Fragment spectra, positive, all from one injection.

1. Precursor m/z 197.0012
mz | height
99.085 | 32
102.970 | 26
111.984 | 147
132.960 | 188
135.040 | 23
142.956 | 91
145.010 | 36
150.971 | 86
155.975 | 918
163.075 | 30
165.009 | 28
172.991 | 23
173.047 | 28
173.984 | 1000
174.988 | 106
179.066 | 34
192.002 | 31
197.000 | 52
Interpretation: Likely inorganic or metal-containing ion. (p = 0.80). RT = 3.4 min

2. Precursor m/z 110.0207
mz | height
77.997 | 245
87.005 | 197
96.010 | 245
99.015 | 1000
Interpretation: Likely magnesium adduct ion: MgC2H4N3O+. A better scan would help confirm this. (p = 0.84). RT = 3.4 min

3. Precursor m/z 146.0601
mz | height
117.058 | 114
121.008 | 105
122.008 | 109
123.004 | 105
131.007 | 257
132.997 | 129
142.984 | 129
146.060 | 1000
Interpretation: Tentative composition C9H8NO+. RT = 3.4 min

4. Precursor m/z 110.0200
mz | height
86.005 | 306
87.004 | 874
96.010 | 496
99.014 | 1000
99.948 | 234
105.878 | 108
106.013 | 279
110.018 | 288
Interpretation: Likely magnesium adduct ion: MgC2H4N3O+. A better scan would help confirm this. (p = 0.89). RT = 3.4 min

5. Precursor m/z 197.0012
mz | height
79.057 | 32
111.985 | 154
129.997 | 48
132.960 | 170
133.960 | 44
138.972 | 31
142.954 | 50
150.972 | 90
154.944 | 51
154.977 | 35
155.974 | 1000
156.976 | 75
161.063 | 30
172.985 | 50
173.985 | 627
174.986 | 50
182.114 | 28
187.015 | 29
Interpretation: Likely inorganic or metal-containing ion. (p = 0.80). RT = 3.4 min

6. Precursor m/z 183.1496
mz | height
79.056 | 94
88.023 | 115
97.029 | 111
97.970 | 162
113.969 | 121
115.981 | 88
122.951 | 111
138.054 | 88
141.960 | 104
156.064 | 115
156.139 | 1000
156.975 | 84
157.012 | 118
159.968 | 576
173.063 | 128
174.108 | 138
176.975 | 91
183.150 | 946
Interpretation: Ion formula C10H19N2O+; adduct and structure open. A better scan would help confirm this. RT = 5.0 min

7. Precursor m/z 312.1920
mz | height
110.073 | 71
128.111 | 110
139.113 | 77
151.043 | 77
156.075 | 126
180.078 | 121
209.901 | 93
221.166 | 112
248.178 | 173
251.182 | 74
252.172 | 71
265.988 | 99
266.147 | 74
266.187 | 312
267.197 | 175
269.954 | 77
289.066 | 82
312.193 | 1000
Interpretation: Tentative composition C15H26N3O4+. This spectrum alone may not be enough to confirm it. RT = 3.7 min

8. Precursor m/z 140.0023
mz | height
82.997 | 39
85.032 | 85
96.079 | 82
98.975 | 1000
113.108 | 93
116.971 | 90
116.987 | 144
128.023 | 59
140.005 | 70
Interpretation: Likely inorganic or metal-containing ion. A better scan would help confirm this. (p = 0.77). RT = 3.2 min

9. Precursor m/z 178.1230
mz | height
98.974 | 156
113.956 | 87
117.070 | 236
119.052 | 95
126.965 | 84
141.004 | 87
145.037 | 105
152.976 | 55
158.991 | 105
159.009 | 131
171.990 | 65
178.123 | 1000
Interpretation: Tentative composition C11H16NO+. RT = 4.9 min

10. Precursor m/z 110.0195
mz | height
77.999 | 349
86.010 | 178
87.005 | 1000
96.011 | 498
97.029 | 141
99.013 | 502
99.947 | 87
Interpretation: Likely magnesium adduct ion: MgC2H7O2Na+. (p = 0.81). RT = 5.9 min

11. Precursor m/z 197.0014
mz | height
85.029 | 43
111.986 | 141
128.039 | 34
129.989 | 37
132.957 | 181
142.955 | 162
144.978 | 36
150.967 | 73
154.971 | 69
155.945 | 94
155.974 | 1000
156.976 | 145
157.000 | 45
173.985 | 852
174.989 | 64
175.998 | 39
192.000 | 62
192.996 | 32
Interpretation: Likely inorganic or metal-containing ion. (p = 0.80). RT = 3.4 min

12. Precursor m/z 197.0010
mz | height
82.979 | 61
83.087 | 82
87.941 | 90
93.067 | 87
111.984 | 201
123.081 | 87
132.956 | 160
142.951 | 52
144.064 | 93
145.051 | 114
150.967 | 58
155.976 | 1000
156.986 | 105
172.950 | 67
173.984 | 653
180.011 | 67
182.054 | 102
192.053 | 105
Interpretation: Likely inorganic or metal-containing ion. (p = 0.80). RT = 4.8 min

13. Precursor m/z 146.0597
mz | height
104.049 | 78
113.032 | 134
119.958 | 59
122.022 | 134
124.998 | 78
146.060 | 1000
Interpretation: Tentative composition C9H8NO+. RT = 3.3 min

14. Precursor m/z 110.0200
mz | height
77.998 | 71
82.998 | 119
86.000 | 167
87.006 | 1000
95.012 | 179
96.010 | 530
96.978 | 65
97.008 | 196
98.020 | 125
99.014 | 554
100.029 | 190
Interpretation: Likely magnesium adduct ion: MgC2H7O2Na+. A better scan would help confirm this. (p = 0.79). RT = 4.7 min

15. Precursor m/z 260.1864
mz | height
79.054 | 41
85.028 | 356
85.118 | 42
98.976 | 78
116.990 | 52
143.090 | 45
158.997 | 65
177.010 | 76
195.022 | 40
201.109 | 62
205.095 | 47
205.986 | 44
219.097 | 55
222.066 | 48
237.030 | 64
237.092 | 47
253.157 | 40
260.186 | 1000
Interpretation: Ion formula C13H26NO4+; adduct and structure open. A better scan would help confirm this. RT = 4.3 min

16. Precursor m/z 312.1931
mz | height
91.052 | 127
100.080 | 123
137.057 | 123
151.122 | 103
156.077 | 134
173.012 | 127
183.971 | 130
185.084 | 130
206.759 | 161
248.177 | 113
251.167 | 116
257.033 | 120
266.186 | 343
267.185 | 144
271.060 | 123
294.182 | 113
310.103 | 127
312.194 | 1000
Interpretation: Neutral losses: H2O to 294.182, CH2O2 to 266.186, CH2O2 + H2O to 248.177. RT = 3.7 min

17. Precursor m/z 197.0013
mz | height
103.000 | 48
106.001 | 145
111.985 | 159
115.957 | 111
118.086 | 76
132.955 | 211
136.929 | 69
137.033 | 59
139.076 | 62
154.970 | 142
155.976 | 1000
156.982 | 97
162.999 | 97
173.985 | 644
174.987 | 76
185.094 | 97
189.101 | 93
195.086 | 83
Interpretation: Likely inorganic or metal-containing ion. (p = 0.80). RT = 4.7 min

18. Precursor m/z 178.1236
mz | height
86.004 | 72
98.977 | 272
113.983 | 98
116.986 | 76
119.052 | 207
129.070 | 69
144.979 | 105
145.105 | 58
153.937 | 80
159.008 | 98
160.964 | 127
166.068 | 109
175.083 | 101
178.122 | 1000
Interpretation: Tentative composition C11H16NO+. A better scan would help confirm this. RT = 4.6 min

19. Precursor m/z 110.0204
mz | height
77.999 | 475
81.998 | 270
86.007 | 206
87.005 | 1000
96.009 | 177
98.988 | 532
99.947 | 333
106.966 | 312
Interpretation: Likely magnesium adduct ion: MgC2H4N3O+. A better scan would help confirm this. (p = 0.89). RT = 3.3 min

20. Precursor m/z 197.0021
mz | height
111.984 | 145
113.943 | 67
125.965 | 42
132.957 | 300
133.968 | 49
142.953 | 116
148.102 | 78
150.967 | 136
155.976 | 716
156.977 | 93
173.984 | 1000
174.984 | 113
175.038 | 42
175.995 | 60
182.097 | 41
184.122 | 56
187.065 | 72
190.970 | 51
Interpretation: Likely inorganic or metal-containing ion. (p = 0.80). RT = 3.8 min

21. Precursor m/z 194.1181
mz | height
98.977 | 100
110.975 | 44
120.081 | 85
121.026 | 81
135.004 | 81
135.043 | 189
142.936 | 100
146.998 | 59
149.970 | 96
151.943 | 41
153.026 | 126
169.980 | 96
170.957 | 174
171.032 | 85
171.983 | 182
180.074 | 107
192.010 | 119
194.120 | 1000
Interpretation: Neutral losses: C3H9N to 135.043. RT = 5.3 min

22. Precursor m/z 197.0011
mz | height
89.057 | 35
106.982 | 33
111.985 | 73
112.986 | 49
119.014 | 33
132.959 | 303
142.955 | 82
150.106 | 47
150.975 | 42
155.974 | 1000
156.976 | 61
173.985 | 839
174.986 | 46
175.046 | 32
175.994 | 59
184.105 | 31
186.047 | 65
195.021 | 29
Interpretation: Likely inorganic or metal-containing ion. (p = 0.80). RT = 3.5 min

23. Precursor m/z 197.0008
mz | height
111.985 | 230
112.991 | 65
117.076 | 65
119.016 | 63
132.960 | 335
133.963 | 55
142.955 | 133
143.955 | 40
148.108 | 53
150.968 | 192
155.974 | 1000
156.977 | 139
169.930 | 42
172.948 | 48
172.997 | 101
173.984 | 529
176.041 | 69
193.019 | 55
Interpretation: Likely inorganic or metal-containing ion. (p = 0.80). RT = 4.0 min

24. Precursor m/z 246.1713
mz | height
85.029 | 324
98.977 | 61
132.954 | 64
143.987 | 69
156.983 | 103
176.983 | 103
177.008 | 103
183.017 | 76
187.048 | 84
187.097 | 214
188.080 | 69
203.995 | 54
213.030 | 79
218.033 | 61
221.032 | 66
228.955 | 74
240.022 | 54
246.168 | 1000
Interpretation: Ion formula C12H24NO4+; adduct and structure open. A better scan would help confirm this. RT = 3.6 min

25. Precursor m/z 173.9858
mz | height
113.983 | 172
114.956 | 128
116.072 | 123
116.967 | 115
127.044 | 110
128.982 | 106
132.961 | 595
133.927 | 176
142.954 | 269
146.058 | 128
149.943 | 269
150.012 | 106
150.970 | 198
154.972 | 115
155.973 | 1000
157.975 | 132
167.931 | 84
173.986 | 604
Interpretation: Likely inorganic or metal-containing ion. A better scan would help confirm this. (p = 0.58). RT = 3.1 min

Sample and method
Organism or sample type: Mus musculus
Acquired on: Bruker impact HD (Q-TOF)
Study design: Maternal and fetal metabolites of pregnant mice at embryonic day 16.5 were profiled by LC-MS.
Time: embryonic day 16.5
Data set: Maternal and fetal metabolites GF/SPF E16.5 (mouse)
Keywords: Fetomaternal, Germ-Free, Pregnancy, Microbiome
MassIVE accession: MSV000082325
